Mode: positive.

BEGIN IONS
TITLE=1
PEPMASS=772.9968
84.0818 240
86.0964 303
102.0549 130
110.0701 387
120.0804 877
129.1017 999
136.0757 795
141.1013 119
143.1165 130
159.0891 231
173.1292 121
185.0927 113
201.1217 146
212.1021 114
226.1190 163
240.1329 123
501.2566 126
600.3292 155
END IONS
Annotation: Low-mass fragments fit 102.0549 C4H8NO2+, 86.0964 C5H12N+. Possible markers: 86.0964 (leucine or isoleucine immonium). No confident formula. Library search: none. RT 4.5 min.

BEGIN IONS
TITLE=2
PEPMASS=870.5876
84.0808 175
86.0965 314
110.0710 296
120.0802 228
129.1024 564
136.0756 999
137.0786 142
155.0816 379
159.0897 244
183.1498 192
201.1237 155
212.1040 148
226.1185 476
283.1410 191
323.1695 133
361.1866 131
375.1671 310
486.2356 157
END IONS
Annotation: Low-mass fragments fit 155.0816 C7H11N2O2+, 110.0710 C5H8N3+, 86.0965 C5H12N+, 84.0808 C5H10N+. Possible markers: 110.0710 (histidine immonium), 86.0965 (leucine or isoleucine immonium), 84.0808 (lysine or pipecolate immonium). No confident formula. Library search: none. RT 4.5 min.

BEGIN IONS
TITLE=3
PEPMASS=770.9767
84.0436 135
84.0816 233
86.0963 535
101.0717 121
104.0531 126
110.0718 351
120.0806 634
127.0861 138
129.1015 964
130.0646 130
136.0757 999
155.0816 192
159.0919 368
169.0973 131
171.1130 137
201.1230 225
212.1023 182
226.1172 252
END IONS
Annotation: Low-mass fragments fit 155.0816 C7H11N2O2+, 130.0646 C9H8N+, 86.0963 C5H12N+, 84.0436 C4H6NO+. Possible markers: 86.0963 (leucine or isoleucine immonium). No confident formula. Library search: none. RT 4.5 min.

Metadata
Sample origin: Homo sapiens
MS platform: impact
Study design: Metabolomics of intestinal biopsies from people with inflammatory bowel disease (IBD), sampled at several time points. Runs include blanks, solvent tests, standard mixes and a pooled QC alongside the biopsy samples.
Clinical group: inflammatory bowel disease
Material: intestinal biopsy
